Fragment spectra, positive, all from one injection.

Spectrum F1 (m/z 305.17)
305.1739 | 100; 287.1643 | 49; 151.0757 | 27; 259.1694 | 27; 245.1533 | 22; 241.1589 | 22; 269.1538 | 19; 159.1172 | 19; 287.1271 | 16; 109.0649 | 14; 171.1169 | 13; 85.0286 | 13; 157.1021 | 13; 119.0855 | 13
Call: Likely calcium adduct ion: CaC13H31NO2S+. Confidence 0.53. Eluted at 7.5 min.

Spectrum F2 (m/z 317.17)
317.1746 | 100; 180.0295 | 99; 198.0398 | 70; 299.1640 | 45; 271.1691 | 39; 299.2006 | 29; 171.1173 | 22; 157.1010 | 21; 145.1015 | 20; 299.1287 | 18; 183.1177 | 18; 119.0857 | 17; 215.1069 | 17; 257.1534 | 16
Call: Small ions: 171.1173 C13H15+, 119.0857 C9H11+. Eluted at 7.5 min.

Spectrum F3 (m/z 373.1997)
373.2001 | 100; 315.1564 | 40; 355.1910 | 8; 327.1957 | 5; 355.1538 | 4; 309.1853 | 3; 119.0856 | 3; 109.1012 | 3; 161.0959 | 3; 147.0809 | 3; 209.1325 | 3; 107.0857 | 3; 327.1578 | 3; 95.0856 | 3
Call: Small ions: 161.0959 C11H13O+, 119.0856 C9H11+, 109.1012 C8H13+, 107.0857 C8H11+, 95.0856 C7H11+. Eluted at 7.5 min.

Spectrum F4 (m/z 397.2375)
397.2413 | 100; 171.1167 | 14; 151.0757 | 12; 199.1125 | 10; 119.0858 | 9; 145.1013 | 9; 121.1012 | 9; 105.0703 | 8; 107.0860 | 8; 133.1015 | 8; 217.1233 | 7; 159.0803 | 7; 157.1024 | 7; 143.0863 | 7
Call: Small ions: 171.1167 C13H15+, 159.0803 C11H11O+, 151.0757 C9H11O2+, 121.1012 C9H13+, 119.0858 C9H11+, 107.0860 C8H11+, 105.0703 C8H9+. Eluted at 7.5 min.

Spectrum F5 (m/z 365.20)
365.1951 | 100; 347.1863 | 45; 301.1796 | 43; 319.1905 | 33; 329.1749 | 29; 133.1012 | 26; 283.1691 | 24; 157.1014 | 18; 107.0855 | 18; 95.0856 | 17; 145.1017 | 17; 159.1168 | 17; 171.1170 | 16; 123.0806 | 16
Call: Small ions: 171.1170 C13H15+, 123.0806 C8H11O+, 107.0855 C8H11+, 95.0856 C7H11+. Eluted at 7.5 min.

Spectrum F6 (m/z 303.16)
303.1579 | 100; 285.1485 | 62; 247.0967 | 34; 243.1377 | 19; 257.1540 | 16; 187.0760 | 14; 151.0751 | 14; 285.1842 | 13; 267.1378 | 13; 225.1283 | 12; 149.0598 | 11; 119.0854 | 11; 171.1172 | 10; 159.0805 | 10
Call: Small ions: 171.1172 C13H15+, 119.0854 C9H11+. Eluted at 7.6 min.

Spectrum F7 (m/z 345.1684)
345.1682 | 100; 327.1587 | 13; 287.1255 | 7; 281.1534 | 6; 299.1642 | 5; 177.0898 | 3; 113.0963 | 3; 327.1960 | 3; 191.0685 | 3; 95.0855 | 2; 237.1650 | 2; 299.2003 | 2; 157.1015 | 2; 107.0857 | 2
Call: Small ions: 113.0963 C7H13O+, 107.0857 C8H11+, 95.0855 C7H11+. Eluted at 7.6 min.

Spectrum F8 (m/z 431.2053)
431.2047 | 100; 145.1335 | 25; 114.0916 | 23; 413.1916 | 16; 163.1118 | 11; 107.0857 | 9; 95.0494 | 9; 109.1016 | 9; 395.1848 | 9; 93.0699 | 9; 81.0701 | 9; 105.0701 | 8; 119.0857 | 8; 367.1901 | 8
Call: Small ions: 163.1118 C11H15O+, 145.1335 C7H17N2O+, 119.0857 C9H11+, 114.0916 C6H12NO+, 109.1016 C8H13+, 107.0857 C8H11+, 105.0701 C8H9+, 95.0494 C6H7O+, 93.0699 C7H9+, 81.0701 C6H9+. Eluted at 7.6 min.

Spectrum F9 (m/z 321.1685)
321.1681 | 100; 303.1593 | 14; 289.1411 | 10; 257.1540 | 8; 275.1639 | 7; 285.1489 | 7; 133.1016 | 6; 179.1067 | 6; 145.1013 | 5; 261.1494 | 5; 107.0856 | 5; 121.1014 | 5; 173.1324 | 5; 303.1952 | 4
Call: Small ions: 173.1324 C13H17+, 121.1014 C9H13+, 107.0856 C8H11+. Eluted at 7.6 min.

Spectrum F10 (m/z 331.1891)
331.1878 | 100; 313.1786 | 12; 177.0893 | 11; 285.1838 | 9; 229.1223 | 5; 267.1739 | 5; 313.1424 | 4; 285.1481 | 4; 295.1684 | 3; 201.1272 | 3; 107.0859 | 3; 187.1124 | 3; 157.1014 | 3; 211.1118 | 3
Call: Small ions: 107.0859 C8H11+. Eluted at 7.6 min.

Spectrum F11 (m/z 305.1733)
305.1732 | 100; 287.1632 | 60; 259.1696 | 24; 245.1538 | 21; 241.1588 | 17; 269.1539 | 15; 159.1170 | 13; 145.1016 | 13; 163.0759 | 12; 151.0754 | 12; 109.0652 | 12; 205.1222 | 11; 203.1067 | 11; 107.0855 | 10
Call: Small ions: 109.0652 C7H9O+, 107.0855 C8H11+. Eluted at 7.6 min.

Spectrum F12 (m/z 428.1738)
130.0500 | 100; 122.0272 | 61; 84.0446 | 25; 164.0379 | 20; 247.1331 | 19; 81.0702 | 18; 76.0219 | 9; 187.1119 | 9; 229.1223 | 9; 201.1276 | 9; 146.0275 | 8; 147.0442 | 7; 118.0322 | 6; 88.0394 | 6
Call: Small ions: 130.0500 C5H8NO3+, 88.0394 C3H6NO2+, 84.0446 C4H6NO+, 81.0702 C6H9+. Possible markers: 84.0446 (glutamate or glutamine fragment). Eluted at 7.6 min.

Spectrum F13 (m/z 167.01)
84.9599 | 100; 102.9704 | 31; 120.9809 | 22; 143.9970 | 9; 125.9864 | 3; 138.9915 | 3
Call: Likely calcium adduct ion: CaC3H8N2O2Na+. Confidence 0.86. Eluted at 7.6 min.

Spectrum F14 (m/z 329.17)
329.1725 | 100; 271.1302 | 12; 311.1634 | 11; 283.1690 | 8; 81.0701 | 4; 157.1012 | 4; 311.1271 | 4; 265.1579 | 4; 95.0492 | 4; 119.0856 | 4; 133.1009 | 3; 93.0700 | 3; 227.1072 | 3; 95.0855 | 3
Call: Small ions: 119.0856 C9H11+, 95.0855 C7H11+, 95.0492 C6H7O+, 93.0700 C7H9+, 81.0701 C6H9+. Eluted at 7.7 min.

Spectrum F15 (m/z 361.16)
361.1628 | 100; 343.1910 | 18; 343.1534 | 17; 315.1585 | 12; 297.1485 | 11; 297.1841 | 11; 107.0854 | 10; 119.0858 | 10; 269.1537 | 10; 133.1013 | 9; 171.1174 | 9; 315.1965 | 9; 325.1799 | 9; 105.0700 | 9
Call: Likely calcium adduct ion: CaC15H31NO4S+. Confidence 0.56. Eluted at 7.7 min.

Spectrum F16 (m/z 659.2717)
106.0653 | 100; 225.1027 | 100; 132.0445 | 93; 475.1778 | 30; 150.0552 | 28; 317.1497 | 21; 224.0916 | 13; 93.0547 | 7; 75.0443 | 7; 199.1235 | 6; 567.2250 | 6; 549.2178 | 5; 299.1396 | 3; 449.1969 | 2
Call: Small ions: 106.0653 C7H8N+, 93.0547 C3H9O3+, 75.0443 C3H7O2+. Eluted at 7.7 min.

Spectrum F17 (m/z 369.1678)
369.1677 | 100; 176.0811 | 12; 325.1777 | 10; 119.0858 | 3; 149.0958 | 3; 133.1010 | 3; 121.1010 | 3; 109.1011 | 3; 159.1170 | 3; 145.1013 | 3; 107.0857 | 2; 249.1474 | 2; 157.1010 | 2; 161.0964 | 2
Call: Small ions: 149.0958 C10H13O+, 121.1010 C9H13+, 119.0858 C9H11+, 109.1011 C8H13+, 107.0857 C8H11+. Eluted at 7.7 min.

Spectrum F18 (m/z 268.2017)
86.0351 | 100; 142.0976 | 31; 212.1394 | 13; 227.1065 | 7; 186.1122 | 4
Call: Small ions: 142.0976 C6H12N3O+. Eluted at 7.8 min.

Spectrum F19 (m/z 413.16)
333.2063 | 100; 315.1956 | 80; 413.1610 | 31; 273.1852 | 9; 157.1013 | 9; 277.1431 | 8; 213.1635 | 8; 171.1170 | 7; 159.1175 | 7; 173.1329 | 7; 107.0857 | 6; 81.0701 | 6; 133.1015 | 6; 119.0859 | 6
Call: Small ions: 173.1329 C13H17+, 171.1170 C13H15+, 119.0859 C9H11+, 107.0857 C8H11+, 81.0701 C6H9+. Eluted at 7.8 min.

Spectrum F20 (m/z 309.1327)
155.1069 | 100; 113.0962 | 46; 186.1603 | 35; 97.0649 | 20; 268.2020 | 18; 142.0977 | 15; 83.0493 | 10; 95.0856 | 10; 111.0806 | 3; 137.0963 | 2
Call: Small ions: 155.1069 C9H15O2+, 142.0977 C6H12N3O+, 113.0962 C7H13O+, 97.0649 C6H9O+, 95.0856 C7H11+, 83.0493 C5H7O+. Eluted at 7.8 min.

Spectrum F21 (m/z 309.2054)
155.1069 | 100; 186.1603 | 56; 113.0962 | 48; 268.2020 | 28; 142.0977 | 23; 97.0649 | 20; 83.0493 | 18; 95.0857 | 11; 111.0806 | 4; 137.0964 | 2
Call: The ion at 155.1069 would be the monomer if this is a proton-bound dimer. Small ions: 155.1069 C9H15O2+, 142.0977 C6H12N3O+, 113.0962 C7H13O+, 97.0649 C6H9O+, 95.0857 C7H11+, 83.0493 C5H7O+. Eluted at 7.8 min.

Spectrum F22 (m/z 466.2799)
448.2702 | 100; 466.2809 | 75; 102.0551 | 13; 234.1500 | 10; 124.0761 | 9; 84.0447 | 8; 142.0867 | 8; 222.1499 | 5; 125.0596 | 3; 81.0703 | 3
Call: Small ions: 142.0867 C7H12NO2+, 124.0761 C7H10NO+, 102.0551 C4H8NO2+, 84.0447 C4H6NO+. Eluted at 7.8 min.

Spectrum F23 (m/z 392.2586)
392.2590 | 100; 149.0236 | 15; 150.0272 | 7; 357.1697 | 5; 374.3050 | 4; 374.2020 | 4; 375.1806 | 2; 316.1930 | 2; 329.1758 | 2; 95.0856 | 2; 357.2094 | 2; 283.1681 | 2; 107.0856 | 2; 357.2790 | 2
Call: Small ions: 107.0856 C8H11+, 95.0856 C7H11+. Eluted at 7.8 min.

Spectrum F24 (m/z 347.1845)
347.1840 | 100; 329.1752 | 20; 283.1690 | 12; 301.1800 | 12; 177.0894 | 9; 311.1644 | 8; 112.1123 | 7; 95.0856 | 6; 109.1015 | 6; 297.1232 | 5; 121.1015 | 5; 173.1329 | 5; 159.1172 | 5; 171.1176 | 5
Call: Small ions: 173.1329 C13H17+, 121.1015 C9H13+, 112.1123 C7H14N+, 109.1015 C8H13+, 95.0856 C7H11+. Eluted at 7.9 min.

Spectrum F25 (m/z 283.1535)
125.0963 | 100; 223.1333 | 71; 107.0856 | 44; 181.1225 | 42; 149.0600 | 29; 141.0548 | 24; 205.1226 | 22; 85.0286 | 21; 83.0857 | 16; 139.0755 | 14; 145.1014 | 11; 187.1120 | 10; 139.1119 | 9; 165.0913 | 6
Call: Small ions: 165.0913 C10H13O2+, 141.0548 C7H9O3+, 139.1119 C9H15O+, 139.0755 C8H11O2+, 125.0963 C8H13O+, 107.0856 C8H11+, 85.0286 C4H5O2+, 83.0857 C6H11+. Eluted at 7.9 min.

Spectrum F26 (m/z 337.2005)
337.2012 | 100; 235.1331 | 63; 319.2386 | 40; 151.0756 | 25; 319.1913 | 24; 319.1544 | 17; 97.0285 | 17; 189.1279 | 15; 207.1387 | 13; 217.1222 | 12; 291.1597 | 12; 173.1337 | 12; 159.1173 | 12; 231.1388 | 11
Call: Small ions: 151.0756 C9H11O2+, 97.0285 C5H5O2+. Eluted at 7.9 min.

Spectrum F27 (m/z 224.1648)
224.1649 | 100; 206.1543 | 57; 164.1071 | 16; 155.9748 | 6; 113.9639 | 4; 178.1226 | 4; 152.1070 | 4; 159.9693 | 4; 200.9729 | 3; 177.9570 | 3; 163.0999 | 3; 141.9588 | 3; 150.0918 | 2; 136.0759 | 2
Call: Small ions: 164.1071 C10H14NO+, 152.1070 C9H14NO+. Eluted at 8.0 min.

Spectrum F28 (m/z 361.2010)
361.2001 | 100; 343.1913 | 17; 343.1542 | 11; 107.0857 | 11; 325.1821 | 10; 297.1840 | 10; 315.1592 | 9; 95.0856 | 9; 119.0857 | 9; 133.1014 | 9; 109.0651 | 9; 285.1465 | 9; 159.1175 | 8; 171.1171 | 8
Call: Small ions: 171.1171 C13H15+, 119.0857 C9H11+, 109.0651 C7H9O+, 107.0857 C8H11+, 95.0856 C7H11+. Eluted at 8.0 min.

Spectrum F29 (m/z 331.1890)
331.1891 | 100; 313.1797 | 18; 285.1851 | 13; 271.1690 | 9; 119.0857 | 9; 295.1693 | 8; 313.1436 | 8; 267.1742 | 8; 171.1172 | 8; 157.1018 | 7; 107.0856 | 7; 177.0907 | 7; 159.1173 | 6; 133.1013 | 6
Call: Small ions: 171.1172 C13H15+, 119.0857 C9H11+, 107.0856 C8H11+. Eluted at 8.0 min.

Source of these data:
Source given for the study: environmental samples
MS platform: Q Exactive
Study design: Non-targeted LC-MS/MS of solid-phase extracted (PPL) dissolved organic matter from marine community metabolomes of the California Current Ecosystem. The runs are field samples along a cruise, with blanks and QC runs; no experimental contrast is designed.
Material: seawater dissolved organic matter
Method: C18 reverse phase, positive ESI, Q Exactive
Latitude and longitude as deposited: 34.85 N, 121.51 W
Extract: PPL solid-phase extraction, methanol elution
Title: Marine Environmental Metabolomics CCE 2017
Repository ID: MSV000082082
